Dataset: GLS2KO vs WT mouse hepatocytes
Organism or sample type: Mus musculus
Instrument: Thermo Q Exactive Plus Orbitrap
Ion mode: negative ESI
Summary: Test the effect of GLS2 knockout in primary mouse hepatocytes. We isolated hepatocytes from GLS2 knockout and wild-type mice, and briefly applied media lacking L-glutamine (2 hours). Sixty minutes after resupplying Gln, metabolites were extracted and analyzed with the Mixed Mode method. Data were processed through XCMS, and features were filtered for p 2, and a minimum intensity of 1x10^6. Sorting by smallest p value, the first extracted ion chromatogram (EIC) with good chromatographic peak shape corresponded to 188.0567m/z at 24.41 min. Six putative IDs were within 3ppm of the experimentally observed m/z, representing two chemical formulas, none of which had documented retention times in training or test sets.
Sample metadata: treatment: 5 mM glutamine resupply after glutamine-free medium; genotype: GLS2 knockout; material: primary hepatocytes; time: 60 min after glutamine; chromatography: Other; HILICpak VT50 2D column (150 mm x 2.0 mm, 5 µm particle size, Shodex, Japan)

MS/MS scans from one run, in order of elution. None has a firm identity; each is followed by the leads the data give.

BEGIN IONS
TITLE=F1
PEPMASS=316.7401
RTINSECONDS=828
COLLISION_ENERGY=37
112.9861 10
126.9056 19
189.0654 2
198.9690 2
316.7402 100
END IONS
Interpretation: Reads as inorganic or metal-containing ion.

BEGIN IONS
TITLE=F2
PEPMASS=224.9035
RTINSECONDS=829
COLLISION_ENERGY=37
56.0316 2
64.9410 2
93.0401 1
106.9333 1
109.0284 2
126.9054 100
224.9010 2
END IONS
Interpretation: Reads as inorganic or metal-containing ion.

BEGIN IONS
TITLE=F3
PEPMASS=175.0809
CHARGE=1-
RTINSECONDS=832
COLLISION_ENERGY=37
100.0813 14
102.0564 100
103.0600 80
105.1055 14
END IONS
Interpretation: Composition C7H12NO4-; not identified further. What was isolated is the M+1 isotope of that ion.

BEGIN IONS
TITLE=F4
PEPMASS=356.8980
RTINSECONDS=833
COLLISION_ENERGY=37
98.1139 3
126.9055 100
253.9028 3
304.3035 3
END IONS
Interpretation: Reads as inorganic or metal-containing ion.

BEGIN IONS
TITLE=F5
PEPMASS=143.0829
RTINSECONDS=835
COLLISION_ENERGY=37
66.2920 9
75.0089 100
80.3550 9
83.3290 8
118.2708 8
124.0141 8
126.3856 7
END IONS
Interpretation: Ion formula probably C6H11N2O2-. A better scan would help confirm this. Some main peaks are unassigned, so the spectrum may be mixed. The spectrum may be mixed.

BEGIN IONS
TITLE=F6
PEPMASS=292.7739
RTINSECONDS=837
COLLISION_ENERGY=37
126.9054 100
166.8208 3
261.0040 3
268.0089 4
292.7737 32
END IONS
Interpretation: Reads as inorganic or metal-containing ion.

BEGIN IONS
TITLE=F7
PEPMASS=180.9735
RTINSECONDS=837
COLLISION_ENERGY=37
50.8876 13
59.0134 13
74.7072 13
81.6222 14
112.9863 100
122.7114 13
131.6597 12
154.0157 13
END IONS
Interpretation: Likely salt cluster ion: C3HO4F3Na-.

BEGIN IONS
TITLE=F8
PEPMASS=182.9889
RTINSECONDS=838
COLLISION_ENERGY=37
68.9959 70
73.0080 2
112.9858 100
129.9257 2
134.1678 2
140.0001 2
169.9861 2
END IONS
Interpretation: Ion formula probably C3HF6O2-.
Peaks:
68.9959 CF3- (C2HF3O2 lost)
112.9858 C2F3O2- (CHF3 lost)

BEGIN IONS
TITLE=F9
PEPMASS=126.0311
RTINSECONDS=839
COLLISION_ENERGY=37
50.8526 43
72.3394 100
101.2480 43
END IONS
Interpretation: Ion formula probably C4H4N3O2-. This ion alone may not settle the call. Some main peaks are unassigned, so the spectrum may be mixed. The spectrum may be mixed.

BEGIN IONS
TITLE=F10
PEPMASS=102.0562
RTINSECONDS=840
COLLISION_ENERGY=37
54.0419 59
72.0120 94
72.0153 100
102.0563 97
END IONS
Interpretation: Composition C4H8NO2-; not identified further. May be an in-source fragment. Some main peaks are unassigned, so the spectrum may be mixed.

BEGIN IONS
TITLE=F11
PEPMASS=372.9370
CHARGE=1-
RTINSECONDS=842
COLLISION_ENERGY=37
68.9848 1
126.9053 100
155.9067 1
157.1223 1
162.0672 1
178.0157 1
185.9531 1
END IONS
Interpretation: Reads as inorganic or metal-containing ion.

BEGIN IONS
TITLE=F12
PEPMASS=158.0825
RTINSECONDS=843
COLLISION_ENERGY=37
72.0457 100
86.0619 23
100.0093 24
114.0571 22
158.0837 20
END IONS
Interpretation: Ion C7H12NO3-, likely [M-H]- of C7H13NO3; structure open.
Peaks:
72.0457 C3H6NO- (C4H6O2 lost)
86.0619 C4H8NO- (C3H4O2 lost)
114.0571 C5H8NO2- (C2H4O lost)
158.0837 C7H12NO3- (precursor)

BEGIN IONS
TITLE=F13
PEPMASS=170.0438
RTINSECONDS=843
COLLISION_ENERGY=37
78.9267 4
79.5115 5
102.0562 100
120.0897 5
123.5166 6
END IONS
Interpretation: Ion formula probably C5H9NNaO4-. This ion alone may not settle the call.
Peaks:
102.0562 C4H8NO2- (CHNaO2 lost)

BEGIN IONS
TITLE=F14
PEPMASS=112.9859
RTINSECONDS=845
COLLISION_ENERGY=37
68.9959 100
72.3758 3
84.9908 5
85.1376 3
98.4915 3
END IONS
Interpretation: Tentatively Trifluoroacetic acid, O=C(O)C(F)(F)F or a related isomer (C2HF3O2, [M-H]-).
Candidates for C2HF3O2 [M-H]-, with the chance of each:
Trifluoroacetic acid, O=C(O)C(F)(F)F 48%
something else 52%
Peaks:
68.9959 CF3- (CO2 lost)
84.9908 CF3O- (CO lost)

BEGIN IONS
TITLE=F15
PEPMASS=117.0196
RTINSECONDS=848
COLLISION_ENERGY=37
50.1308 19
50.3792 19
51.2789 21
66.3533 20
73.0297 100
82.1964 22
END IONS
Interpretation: Composition C4H5O4-; not identified further. A better scan would help confirm this. The spectrum may be mixed.

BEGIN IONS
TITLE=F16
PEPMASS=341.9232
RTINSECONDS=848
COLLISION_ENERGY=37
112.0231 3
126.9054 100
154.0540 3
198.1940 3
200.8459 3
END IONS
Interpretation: Reads as inorganic or metal-containing ion.
